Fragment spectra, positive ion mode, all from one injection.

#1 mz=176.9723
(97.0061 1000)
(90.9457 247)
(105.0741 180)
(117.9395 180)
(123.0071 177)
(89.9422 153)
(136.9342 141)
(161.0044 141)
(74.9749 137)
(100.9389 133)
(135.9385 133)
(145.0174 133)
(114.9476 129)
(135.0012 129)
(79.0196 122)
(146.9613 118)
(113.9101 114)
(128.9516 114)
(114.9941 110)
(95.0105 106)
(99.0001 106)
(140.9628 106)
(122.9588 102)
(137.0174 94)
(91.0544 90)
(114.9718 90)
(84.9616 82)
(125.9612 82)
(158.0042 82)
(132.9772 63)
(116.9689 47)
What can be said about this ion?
Mass differences fit CH2O to 146.9613, HPO3 to 97.0061. It comes off at 733 s.

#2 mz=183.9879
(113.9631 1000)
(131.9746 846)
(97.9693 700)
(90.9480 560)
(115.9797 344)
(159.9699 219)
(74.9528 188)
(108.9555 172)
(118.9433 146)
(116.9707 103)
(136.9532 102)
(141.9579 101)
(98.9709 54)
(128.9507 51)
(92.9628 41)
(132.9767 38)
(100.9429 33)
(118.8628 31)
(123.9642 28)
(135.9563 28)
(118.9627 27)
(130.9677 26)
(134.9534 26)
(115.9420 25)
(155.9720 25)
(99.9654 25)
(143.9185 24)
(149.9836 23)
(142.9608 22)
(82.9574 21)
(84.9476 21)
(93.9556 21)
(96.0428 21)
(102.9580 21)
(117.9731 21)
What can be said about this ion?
Likely inorganic or metal-containing ion. (p = 0.80). It comes off at 733 s.

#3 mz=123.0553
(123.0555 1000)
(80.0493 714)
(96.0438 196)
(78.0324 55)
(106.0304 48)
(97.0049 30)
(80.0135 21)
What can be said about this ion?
[M+H]+ of C6H6N2O; probably Nicotinamide, NC(=O)c1cccnc1 or a near isomer. Class: Pyridines and derivatives. (p = 0.72). It comes off at 734 s.
Assigned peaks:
  m/z 80.0493 C5H6N+ (HNCO lost)
  m/z 96.0438 C5H6NO+ (HCN lost)
  m/z 123.0555 C6H7N2O+ precursor
Ranked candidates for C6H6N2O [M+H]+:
  44% Nicotinamide, NC(=O)c1cccnc1
  56% other

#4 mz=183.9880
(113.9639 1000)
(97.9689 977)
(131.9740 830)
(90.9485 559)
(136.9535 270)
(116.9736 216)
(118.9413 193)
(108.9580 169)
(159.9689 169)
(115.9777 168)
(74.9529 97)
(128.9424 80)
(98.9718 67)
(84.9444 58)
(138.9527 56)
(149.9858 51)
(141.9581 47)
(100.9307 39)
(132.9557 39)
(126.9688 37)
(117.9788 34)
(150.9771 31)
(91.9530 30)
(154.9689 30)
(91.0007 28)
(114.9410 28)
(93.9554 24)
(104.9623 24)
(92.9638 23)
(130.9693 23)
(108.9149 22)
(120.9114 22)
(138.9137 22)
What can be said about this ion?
Likely inorganic or metal-containing ion. (p = 0.80). It comes off at 735 s.

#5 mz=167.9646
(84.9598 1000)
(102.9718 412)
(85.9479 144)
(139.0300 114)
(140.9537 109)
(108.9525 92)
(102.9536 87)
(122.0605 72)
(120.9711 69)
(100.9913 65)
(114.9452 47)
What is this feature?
Likely inorganic or metal-containing ion. This scan alone may not settle the call. (p = 0.77). It comes off at 735 s.

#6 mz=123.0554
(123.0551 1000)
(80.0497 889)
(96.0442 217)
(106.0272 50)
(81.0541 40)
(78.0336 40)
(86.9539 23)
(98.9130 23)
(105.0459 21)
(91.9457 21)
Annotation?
[M+H]+ of C6H6N2O; probably Nicotinamide, NC(=O)c1cccnc1 or a near isomer. (p = 0.73). It comes off at 735 s.
Assigned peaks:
  m/z 78.0336 C5H4N+ (CH3NO lost)
  m/z 80.0497 C5H6N+ (HNCO lost)
  m/z 96.0442 C5H6NO+ (HCN lost)
  m/z 123.0551 C6H7N2O+ precursor
Ranked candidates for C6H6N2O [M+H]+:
  45% Nicotinamide, NC(=O)c1cccnc1
  55% other

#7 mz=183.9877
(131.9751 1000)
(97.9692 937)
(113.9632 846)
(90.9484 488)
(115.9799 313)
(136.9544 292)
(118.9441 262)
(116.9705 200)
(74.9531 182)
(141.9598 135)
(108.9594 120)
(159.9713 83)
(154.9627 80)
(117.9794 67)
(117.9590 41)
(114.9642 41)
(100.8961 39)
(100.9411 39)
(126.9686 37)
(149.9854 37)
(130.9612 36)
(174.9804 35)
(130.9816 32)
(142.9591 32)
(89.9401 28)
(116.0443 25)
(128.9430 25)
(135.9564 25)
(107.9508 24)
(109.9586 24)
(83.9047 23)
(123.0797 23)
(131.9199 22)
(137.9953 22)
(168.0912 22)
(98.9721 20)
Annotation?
Likely inorganic or metal-containing ion. (p = 0.80). It comes off at 736 s.

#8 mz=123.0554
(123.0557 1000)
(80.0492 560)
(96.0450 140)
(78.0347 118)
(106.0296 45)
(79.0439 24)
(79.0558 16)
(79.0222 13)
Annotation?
[M+H]+ of C6H6N2O; probably Nicotinamide, NC(=O)c1cccnc1 or a near isomer. (p = 0.73). It comes off at 736 s.
Assigned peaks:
  m/z 78.0347 C5H4N+ (CH3NO lost)
  m/z 80.0492 C5H6N+ (HNCO lost)
  m/z 96.0450 C5H6NO+ (HCN lost)
  m/z 106.0296 C6H4NO+ (NH3 lost)
  m/z 123.0557 C6H7N2O+ precursor
Ranked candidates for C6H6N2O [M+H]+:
  45% Nicotinamide, NC(=O)c1cccnc1
  55% other

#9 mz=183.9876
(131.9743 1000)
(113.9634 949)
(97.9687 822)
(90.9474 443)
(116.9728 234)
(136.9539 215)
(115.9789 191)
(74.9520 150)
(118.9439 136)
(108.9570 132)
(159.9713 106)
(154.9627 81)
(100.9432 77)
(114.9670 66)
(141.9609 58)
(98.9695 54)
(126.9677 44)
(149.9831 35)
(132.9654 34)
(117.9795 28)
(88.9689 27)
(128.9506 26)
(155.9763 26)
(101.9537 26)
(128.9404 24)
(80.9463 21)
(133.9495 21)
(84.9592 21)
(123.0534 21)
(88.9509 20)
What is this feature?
Likely inorganic or metal-containing ion. (p = 0.80). It comes off at 737 s.

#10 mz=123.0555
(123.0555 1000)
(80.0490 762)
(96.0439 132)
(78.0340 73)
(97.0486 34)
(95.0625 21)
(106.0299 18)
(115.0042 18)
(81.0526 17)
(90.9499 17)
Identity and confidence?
[M+H]+ of C6H6N2O; probably Nicotinamide, NC(=O)c1cccnc1 or a near isomer. (p = 0.73). It comes off at 737 s.
Assigned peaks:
  m/z 78.0340 C5H4N+ (CH3NO lost)
  m/z 80.0490 C5H6N+ (HNCO lost)
  m/z 96.0439 C5H6NO+ (HCN lost)
  m/z 123.0555 C6H7N2O+ precursor
Ranked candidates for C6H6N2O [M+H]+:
  45% Nicotinamide, NC(=O)c1cccnc1
  55% other

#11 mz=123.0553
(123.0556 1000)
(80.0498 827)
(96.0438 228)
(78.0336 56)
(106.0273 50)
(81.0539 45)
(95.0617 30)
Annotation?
[M+H]+ of C6H6N2O; probably Nicotinamide, NC(=O)c1cccnc1 or a near isomer. (p = 0.73). It comes off at 738 s.
Assigned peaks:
  m/z 78.0336 C5H4N+ (CH3NO lost)
  m/z 80.0498 C5H6N+ (HNCO lost)
  m/z 96.0438 C5H6NO+ (HCN lost)
  m/z 123.0556 C6H7N2O+ precursor
Ranked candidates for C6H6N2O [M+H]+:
  45% Nicotinamide, NC(=O)c1cccnc1
  55% other

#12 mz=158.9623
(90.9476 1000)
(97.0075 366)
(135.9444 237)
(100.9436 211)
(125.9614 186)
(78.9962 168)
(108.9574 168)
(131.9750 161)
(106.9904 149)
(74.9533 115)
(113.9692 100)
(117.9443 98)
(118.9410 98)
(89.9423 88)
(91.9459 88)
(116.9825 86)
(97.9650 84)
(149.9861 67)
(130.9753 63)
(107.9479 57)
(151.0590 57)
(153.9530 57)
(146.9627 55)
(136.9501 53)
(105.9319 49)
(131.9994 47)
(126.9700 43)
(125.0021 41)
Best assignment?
Likely inorganic or metal-containing ion. (p = 0.80). It comes off at 739 s.

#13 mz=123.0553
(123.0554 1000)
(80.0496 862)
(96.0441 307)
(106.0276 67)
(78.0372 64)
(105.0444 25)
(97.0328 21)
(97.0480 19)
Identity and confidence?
[M+H]+ of C6H6N2O; probably Nicotinamide, NC(=O)c1cccnc1 or a near isomer. (p = 0.73). It comes off at 740 s.
Assigned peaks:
  m/z 80.0496 C5H6N+ (HNCO lost)
  m/z 96.0441 C5H6NO+ (HCN lost)
  m/z 123.0554 C6H7N2O+ precursor
Ranked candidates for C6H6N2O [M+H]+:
  45% Nicotinamide, NC(=O)c1cccnc1
  55% other

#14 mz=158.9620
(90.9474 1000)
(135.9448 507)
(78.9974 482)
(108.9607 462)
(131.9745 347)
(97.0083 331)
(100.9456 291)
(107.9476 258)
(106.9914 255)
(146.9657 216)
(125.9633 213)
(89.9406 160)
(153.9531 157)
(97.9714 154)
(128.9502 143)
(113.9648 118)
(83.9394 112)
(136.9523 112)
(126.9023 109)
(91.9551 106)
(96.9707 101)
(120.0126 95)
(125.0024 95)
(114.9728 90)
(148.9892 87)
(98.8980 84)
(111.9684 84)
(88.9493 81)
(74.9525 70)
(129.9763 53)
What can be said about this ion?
Likely inorganic or metal-containing ion. (p = 0.80). It comes off at 741 s.

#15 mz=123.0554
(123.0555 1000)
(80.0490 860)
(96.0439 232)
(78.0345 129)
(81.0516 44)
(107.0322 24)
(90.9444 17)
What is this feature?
[M+H]+ of C6H6N2O; probably Nicotinamide, NC(=O)c1cccnc1 or a near isomer. (p = 0.73). It comes off at 742 s.
Assigned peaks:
  m/z 78.0345 C5H4N+ (CH3NO lost)
  m/z 80.0490 C5H6N+ (HNCO lost)
  m/z 96.0439 C5H6NO+ (HCN lost)
  m/z 123.0555 C6H7N2O+ precursor
Ranked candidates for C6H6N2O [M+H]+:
  45% Nicotinamide, NC(=O)c1cccnc1
  55% other

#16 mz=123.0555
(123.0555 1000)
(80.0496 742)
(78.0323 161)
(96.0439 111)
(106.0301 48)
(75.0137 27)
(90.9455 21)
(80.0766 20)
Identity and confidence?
Ion formula probably C6H7N2O+. This spectrum alone may not be enough to confirm it. (p = 0.71). It comes off at 743 s.
Assigned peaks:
  m/z 80.0496 C5H6N+ (HNCO lost)
  m/z 96.0439 C5H6NO+ (HCN lost)
  m/z 123.0555 C6H7N2O+ precursor
Ranked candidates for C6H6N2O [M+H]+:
  20% Nicotinamide, NC(=O)c1cccnc1
  5% Isonicotinamide, NC(=O)c1ccncc1
  75% other

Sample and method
Instrument: maXis
Sample metadata: run type: pooled QC
Dataset: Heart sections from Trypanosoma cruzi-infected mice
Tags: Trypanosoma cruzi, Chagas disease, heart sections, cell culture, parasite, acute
